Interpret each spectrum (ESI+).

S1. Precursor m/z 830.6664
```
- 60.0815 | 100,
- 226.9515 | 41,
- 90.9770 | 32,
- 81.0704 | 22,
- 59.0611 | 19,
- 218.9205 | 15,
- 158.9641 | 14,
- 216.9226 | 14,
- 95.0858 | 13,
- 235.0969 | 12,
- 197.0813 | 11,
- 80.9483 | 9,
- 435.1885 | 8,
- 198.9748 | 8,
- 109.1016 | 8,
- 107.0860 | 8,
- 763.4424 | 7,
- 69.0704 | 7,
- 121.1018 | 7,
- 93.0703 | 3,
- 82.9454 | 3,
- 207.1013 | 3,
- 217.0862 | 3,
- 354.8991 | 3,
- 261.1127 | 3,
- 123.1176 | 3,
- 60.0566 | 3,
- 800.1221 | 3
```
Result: Small ions: 121.1018 C9H13+, 109.1016 C8H13+, 107.0860 C8H11+, 95.0858 C7H11+, 81.0704 C6H9+, 69.0704 C5H9+, 60.0815 C3H10N+, 59.0611 C2H7N2+. No confident formula. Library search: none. Retention 74.6 min.

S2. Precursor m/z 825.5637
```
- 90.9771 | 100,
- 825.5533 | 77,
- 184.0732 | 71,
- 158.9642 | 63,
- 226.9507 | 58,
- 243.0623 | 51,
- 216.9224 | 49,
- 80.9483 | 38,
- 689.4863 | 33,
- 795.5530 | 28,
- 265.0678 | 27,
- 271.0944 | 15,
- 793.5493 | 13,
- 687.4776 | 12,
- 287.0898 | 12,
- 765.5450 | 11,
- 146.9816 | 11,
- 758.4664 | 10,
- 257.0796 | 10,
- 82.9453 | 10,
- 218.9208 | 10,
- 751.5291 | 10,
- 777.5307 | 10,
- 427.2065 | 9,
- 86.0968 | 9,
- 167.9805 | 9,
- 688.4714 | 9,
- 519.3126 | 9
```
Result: Mass differences fit C2H4O2 to 765.5450. Small ions: 86.0968 C5H12N+. No confident formula. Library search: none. Retention 74.6 min.

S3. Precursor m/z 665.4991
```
- 148.0133 | 100 "C2H8NNaO3P+",
- 558.4852 | 78,
- 540.4750 | 62 "C34H63NNaO2+ loss of C2H8NO3P",
- 130.0029 | 22,
- 559.4875 | 13,
- 541.4782 | 11,
- 90.9769 | 10,
- 226.9513 | 8,
- 548.6780 | 7,
- 198.9566 | 7,
- 158.9641 | 6,
- 216.9230 | 4,
- 500.4794 | 4,
- 562.6907 | 3,
- 80.9482 | 3,
- 549.6750 | 3,
- 530.6671 | 3,
- 101.9717 | 2
```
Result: C36H71N2NaO5P+; most likely C36H71N2O5P as [M+Na]+. No structure assigned. Another ion of the same compound would help confirm this. Retention 75.1 min.

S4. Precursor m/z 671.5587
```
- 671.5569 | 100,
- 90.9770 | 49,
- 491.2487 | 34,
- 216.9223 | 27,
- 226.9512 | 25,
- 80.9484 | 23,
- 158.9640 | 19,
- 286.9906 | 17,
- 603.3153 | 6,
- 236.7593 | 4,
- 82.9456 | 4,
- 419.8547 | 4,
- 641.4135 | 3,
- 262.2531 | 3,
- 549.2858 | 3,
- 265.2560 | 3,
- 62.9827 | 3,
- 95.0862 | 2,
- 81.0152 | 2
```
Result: Reads as inorganic or metal-containing ion. Retention 74.5 min.

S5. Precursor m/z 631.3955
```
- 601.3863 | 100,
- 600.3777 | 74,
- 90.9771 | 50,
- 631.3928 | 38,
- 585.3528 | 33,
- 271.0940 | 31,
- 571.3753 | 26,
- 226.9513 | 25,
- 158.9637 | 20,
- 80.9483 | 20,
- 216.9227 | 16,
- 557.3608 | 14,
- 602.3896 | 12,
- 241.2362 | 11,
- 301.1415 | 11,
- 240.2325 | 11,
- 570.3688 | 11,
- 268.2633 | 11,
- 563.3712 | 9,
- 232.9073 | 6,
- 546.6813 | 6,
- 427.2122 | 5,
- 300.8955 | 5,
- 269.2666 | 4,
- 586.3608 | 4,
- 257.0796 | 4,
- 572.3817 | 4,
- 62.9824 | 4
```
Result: Mass differences fit CH2O to 601.3863, C2H4O2 to 571.3753. No confident formula. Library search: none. Retention 74.6 min.

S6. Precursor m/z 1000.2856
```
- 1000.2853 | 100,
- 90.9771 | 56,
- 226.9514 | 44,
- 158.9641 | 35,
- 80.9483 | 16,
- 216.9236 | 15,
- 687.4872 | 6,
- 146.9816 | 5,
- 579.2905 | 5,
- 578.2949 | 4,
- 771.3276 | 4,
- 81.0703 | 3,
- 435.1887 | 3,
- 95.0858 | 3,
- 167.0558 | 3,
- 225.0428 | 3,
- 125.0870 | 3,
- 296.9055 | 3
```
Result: Small ions: 95.0858 C7H11+, 81.0703 C6H9+. No confident formula. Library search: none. Retention 74.6 min.

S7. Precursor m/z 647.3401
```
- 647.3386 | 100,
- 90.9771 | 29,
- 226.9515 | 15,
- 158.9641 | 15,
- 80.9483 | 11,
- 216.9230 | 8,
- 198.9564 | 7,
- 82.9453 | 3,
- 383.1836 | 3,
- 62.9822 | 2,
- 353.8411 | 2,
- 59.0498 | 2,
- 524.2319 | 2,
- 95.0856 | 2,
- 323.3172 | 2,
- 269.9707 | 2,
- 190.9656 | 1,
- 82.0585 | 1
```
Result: Small ions: 95.0856 C7H11+, 59.0498 C3H7O+. No confident formula. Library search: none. Retention 75.0 min.

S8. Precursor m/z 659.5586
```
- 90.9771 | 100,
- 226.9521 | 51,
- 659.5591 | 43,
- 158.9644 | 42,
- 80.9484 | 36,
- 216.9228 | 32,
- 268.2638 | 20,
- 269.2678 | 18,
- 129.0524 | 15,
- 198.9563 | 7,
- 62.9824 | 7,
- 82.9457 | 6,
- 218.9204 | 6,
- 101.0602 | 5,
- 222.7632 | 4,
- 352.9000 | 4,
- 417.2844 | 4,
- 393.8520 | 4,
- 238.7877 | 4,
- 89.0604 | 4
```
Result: Reads as inorganic or metal-containing ion. Retention 75.1 min.

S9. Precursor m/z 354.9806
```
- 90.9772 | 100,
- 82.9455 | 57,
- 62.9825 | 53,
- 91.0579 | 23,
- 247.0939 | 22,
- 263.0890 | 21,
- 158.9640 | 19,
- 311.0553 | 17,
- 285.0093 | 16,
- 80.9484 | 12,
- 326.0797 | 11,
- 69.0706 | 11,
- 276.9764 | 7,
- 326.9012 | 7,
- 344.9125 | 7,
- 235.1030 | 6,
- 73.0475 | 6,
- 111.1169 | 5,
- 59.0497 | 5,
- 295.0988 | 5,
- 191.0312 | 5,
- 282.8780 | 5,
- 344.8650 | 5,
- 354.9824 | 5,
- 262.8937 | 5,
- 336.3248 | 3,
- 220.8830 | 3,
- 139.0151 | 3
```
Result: Small ions: 111.1169 C8H15+, 69.0706 C5H9+, 59.0497 C3H7O+. No confident formula. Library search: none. Retention 74.9 min.

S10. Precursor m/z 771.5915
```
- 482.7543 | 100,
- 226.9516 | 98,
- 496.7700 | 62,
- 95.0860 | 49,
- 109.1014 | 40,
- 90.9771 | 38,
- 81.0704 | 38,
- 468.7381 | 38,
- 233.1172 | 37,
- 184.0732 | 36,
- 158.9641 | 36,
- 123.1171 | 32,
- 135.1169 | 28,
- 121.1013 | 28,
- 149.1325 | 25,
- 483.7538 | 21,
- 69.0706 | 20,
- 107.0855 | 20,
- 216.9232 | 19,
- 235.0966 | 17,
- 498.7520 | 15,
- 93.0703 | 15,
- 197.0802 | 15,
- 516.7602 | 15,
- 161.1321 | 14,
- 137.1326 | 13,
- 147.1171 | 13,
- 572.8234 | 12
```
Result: Small ions: 149.1325 C11H17+, 147.1171 C11H15+, 137.1326 C10H17+, 135.1169 C10H15+, 123.1171 C9H15+, 121.1013 C9H13+, 109.1014 C8H13+, 107.0855 C8H11+, 95.0860 C7H11+, 93.0703 C7H9+, 81.0704 C6H9+, 69.0706 C5H9+. No confident formula. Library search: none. Retention 74.6 min.

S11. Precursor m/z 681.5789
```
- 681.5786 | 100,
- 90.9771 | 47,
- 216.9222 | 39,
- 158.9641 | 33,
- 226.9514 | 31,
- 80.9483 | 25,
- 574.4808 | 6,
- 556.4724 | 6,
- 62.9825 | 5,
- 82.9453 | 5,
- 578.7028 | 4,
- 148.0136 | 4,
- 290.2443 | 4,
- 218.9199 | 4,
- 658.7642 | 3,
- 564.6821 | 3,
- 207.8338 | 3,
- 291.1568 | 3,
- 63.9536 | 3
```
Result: Reads as inorganic or metal-containing ion. Retention 74.7 min.

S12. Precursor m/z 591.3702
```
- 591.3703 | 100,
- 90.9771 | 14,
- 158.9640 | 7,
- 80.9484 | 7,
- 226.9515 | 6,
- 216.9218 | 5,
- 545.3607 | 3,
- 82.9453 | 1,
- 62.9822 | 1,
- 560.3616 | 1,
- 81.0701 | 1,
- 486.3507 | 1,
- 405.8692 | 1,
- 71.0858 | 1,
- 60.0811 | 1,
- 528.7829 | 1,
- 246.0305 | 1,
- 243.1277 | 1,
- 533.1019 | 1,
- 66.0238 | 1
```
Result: Small ions: 81.0701 C6H9+, 71.0858 C5H11+, 60.0811 C3H10N+. No confident formula. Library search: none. Retention 74.7 min.

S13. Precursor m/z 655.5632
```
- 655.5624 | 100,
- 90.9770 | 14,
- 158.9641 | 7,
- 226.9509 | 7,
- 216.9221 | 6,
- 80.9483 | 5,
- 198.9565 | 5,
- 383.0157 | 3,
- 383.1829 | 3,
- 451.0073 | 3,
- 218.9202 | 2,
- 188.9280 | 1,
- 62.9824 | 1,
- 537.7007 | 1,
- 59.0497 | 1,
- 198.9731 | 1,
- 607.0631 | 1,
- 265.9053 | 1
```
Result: Reads as inorganic or metal-containing ion. Retention 74.5 min.

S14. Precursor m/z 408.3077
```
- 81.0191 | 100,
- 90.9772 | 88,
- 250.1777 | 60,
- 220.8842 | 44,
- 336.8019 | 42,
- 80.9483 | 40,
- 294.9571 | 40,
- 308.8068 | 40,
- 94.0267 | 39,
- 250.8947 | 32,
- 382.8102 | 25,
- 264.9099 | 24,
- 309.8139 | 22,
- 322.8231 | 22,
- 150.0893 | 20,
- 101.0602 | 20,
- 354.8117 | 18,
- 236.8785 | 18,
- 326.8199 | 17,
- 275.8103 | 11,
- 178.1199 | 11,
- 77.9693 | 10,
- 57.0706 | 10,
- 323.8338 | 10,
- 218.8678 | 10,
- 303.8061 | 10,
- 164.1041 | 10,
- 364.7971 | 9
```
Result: Small ions: 101.0602 C5H9O2+, 57.0706 C4H9+. No confident formula. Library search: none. Retention 74.7 min.

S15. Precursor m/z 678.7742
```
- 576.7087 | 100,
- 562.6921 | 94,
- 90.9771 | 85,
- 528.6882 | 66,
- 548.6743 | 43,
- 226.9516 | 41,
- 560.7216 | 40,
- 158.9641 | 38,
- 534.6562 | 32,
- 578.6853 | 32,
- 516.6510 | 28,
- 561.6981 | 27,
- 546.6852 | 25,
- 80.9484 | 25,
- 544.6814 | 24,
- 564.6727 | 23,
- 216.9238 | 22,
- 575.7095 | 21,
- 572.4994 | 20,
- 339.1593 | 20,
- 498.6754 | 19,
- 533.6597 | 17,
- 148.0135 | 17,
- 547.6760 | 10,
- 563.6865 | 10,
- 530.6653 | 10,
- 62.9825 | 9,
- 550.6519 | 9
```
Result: Reads as inorganic or metal-containing ion. Retention 74.7 min.

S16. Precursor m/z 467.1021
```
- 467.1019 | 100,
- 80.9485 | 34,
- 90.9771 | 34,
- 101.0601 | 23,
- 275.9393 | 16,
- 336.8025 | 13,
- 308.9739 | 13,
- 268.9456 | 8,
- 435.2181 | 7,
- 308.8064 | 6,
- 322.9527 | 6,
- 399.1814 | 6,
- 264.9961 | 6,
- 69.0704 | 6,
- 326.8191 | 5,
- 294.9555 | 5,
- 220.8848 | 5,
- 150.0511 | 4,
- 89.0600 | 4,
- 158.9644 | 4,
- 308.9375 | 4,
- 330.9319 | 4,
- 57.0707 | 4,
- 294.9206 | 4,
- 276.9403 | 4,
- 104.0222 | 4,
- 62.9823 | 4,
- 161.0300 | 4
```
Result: Reads as inorganic or metal-containing ion. Retention 75.2 min.

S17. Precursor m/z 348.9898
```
- 272.9818 | 100,
- 348.9899 | 78 "C9H18Cl3NaO4P+ (precursor)",
- 197.9614 | 49,
- 139.0153 | 48,
- 338.9151 | 28,
- 196.9744 | 22,
- 262.2535 | 22,
- 57.0706 | 18 "C4H9+",
- 215.0238 | 18,
- 320.9045 | 17,
- 71.0862 | 12 "C5H11+",
- 215.9719 | 11,
- 69.0705 | 6 "C5H9+",
- 55.0551 | 5 "C4H7+",
- 179.9506 | 5,
- 90.9772 | 4,
- 95.0865 | 3,
- 204.2592 | 3,
- 164.9217 | 3,
- 80.9480 | 3,
- 85.1021 | 3,
- 114.9492 | 3,
- 115.0055 | 3,
- 55.9546 | 2
```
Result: Tentatively Tris(1-chloro-2-propyl)phosphate, CC(CCl)OP(=O)(OC(C)CCl)OC(C)CCl (C9H18Cl3O4P, [M+Na]+). Class: Organic phosphoric acids and derivatives. Retention 74.5 min.
Ranked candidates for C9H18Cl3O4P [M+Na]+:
Tris(1-chloro-2-propyl)phosphate, CC(CCl)OP(=O)(OC(C)CCl)OC(C)CCl (50%)
Tris(3-chloropropyl) phosphate, O=P(OCCCCl)(OCCCCl)OCCCCl (8%)
Tris(2-chloropropyl) phosphate, CC(Cl)COP(=O)(OCC(C)Cl)OCC(C)Cl (6%)
bis(1-chloropropan-2-yl) 2-chloropropyl phosphate, CC(Cl)COP(=O)(OC(C)CCl)OC(C)CCl (4%)
something else (32%)

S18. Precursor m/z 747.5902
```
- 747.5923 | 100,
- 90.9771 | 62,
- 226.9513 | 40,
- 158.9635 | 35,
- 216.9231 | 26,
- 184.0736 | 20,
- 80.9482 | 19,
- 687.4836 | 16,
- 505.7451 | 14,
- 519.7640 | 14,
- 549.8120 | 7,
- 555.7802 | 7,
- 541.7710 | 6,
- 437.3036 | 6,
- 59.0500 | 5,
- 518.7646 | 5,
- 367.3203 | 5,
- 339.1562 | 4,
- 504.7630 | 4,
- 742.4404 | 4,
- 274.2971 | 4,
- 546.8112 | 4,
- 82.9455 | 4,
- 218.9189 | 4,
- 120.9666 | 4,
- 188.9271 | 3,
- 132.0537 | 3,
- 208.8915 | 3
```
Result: Small ions: 59.0500 C3H7O+. No confident formula. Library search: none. Retention 74.8 min.

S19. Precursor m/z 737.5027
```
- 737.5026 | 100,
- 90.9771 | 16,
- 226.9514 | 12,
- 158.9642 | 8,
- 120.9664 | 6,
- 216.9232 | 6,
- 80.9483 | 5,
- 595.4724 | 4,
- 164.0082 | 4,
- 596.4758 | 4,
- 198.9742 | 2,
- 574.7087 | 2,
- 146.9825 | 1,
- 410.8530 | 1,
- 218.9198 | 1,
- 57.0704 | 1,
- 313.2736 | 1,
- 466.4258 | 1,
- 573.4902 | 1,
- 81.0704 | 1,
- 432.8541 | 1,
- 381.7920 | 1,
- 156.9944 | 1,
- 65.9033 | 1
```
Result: Small ions: 81.0704 C6H9+, 57.0704 C4H9+. No confident formula. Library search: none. Retention 75.2 min.

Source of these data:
Organism or sample type: Bathymodiolus azoricus
Instrument: Q Exactive
Preparation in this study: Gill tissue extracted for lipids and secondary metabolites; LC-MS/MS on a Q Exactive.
Material: gill tissue
Study: Bathymodiolus comp
Repository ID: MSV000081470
